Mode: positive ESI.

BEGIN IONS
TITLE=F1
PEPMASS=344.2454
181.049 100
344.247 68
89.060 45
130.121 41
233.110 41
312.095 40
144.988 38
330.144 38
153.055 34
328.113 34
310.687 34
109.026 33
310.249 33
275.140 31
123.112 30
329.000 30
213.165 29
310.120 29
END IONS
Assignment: No annotation. Elutes at 3.0 min.

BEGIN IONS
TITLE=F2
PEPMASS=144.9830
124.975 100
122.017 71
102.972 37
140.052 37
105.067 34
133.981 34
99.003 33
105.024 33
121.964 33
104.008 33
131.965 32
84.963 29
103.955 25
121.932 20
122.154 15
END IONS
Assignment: Losses from the precursor: HF to 124.975, C2H2O to 102.972. Elutes at 3.6 min.

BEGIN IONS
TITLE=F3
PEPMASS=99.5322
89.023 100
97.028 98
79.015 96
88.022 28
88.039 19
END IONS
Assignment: Unassigned. Elutes at 1.4 min.

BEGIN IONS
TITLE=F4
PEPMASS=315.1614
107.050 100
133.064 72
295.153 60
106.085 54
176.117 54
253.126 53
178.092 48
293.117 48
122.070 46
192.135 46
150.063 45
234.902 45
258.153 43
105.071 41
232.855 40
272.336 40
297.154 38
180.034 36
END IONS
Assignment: Ion C19H23O4+, likely [M+H]+ of C19H22O4; structure open. Some main peaks are unassigned, so the spectrum may be mixed. Elutes at 3.3 min.

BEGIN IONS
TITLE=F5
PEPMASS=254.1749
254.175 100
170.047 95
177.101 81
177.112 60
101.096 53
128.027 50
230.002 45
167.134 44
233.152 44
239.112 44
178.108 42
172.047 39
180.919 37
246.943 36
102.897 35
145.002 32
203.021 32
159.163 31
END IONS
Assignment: Ion formula probably C12H25NNaO3+. Another ion of the same compound would help confirm this. Elutes at 3.8 min.

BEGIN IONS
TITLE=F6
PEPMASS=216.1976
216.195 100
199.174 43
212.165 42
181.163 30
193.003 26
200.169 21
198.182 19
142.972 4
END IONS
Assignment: The ion is C12H26NO2+. Elutes at 4.7 min.

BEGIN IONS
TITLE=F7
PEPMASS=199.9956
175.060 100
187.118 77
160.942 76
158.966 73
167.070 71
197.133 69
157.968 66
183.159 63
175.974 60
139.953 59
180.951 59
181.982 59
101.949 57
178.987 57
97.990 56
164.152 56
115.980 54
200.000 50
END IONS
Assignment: Losses from the precursor: H2O to 181.982. Elutes at 4.4 min.

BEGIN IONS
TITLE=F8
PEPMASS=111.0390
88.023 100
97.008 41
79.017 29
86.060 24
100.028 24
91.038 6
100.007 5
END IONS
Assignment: No annotation. Elutes at 1.5 min.

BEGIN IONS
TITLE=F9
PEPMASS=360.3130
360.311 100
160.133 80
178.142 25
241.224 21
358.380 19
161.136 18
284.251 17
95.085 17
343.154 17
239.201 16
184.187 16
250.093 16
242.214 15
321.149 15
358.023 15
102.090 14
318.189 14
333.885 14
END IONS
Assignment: Ion formula probably C20H42NO4+. Some main peaks are unassigned, so the spectrum may be mixed. Elutes at 5.3 min.

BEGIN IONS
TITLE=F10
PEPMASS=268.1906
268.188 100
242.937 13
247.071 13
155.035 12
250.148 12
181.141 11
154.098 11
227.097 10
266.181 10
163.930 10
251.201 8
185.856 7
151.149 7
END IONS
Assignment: Ion formula probably C13H27NNaO3+. Another ion of the same compound would help confirm this. Elutes at 4.2 min.

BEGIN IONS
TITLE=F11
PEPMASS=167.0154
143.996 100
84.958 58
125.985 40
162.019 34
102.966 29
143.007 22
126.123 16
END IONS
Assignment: Likely manganese adduct ion: MnC6H10NO+. Elutes at 1.1 min.

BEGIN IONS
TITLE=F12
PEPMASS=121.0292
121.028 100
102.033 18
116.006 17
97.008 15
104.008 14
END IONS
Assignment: The ion is C7H5O2+. Another ion of the same compound would help confirm this. Elutes at 3.0 min.

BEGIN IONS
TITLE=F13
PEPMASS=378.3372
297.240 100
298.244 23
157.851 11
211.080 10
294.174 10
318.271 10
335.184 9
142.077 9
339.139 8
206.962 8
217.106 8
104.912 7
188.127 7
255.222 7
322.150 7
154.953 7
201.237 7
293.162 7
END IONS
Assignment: Ion formula probably C22H45NNaO2+. Another ion of the same compound would help confirm this. Elutes at 5.9 min.

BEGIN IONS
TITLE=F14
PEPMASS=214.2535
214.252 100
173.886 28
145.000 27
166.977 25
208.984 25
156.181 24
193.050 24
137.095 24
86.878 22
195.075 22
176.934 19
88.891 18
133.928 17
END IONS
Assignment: Ion formula probably C14H32N+. This scan alone may not settle the call. Elutes at 5.1 min.

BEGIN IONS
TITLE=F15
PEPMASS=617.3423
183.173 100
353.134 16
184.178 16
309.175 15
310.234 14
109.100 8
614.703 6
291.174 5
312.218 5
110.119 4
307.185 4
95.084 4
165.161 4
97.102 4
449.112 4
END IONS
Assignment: The ion is C28H57O10S2+. This scan alone may not settle the call. Elutes at 5.3 min.
Possible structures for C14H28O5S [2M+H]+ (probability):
2-dodecanoyloxyethanesulfonic acid, CCCCCCCCCCCC(=O)OCCS(=O)(=O)O, p=0.30
none of these, p=0.70
Peak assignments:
m/z 309.175 C14H29O5S+
m/z 291.174 C21H23O+
m/z 183.173 C12H23O+
m/z 97.102 C7H13+

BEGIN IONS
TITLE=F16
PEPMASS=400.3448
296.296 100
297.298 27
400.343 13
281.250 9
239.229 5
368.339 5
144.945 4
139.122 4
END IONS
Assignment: The ion is C23H46NO4+. This scan alone may not settle the call. Elutes at 5.8 min.
Peak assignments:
m/z 400.343 C23H46NO4+ (precursor)
m/z 296.296 C19H38NO+

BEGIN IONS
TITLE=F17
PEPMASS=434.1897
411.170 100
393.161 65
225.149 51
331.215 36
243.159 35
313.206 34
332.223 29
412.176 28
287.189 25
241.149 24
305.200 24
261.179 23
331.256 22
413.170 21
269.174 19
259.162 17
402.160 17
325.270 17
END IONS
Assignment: Losses from the precursor: CH4O to 402.160. Elutes at 5.9 min.

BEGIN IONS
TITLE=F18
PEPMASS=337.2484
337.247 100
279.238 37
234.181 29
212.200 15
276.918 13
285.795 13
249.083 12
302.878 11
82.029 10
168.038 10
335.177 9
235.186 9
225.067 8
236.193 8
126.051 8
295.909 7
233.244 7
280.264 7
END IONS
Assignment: The ion is C17H34N2NaO3+. Another ion of the same compound would help confirm this. Elutes at 4.1 min.

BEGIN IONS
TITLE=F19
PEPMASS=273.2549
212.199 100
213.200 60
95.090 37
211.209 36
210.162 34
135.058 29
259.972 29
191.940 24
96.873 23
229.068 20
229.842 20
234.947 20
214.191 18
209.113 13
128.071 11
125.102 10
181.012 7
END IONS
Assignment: Ion formula probably C15H33N2O2+. This scan alone may not settle the call. Some main peaks are unassigned, so the spectrum may be mixed. Elutes at 4.2 min.

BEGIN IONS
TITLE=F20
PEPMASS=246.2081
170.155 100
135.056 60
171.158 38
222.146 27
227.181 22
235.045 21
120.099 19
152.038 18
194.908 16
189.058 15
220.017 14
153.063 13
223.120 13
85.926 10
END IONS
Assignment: Ion formula probably C13H28NO3+. This scan alone may not settle the call. Some main peaks are unassigned, so the spectrum may be mixed. Elutes at 4.1 min.

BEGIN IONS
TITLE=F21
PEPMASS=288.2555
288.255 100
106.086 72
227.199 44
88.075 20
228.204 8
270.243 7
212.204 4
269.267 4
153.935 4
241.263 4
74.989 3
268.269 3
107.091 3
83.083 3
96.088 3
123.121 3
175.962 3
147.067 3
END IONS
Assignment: Likely Lauryl diethanolamide, CCCCCCCCCCCC(=O)N(CCO)CCO or a close isomer (C16H33NO3, [M+H]+). Likely class: Fatty Acyls. This scan alone may not settle the call. Elutes at 5.3 min.
Possible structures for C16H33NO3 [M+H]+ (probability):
Lauryl diethanolamide, CCCCCCCCCCCC(=O)N(CCO)CCO, p=0.36
none of these, p=0.64
Peak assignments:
m/z 288.255 C16H34NO3+ (precursor)
m/z 270.243 C16H32NO2+ loss of H2O
m/z 227.199 C14H27O2+ loss of C2H7NO
m/z 106.086 C4H12NO2+
m/z 88.075 C4H10NO+

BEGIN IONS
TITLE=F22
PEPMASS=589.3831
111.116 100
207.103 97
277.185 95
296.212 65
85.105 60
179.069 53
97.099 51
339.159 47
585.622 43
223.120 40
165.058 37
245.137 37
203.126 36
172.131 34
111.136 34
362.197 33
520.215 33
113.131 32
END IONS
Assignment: The ion is C28H61O8S2+. This scan alone may not settle the call. Elutes at 4.9 min.

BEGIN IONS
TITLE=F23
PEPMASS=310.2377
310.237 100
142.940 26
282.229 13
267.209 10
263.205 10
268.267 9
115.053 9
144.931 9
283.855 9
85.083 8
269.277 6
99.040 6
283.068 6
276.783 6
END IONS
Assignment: The ion is C16H33NNaO3+. Another ion of the same compound would help confirm this. Elutes at 5.4 min.

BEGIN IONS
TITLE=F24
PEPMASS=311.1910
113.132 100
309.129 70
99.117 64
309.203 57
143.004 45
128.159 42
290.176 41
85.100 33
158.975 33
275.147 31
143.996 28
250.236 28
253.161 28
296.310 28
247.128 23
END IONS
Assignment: Ion formula probably C14H31O5S+. Another ion of the same compound would help confirm this. Some main peaks are unassigned, so the spectrum may be mixed. Elutes at 5.8 min.

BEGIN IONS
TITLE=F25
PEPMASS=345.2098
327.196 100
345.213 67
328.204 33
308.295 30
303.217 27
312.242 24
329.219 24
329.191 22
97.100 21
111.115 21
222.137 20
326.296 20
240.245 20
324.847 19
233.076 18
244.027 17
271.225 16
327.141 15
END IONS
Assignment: Losses from the precursor: H2O to 327.196. Elutes at 5.5 min.

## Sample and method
Source: Homo sapiens
Instrument: maXis
Sample: method: C18 reverse phase, ESI positive, maXis; clinical group: healthy; extract: ethanol-water (1:1); material: hand skin swab
Project: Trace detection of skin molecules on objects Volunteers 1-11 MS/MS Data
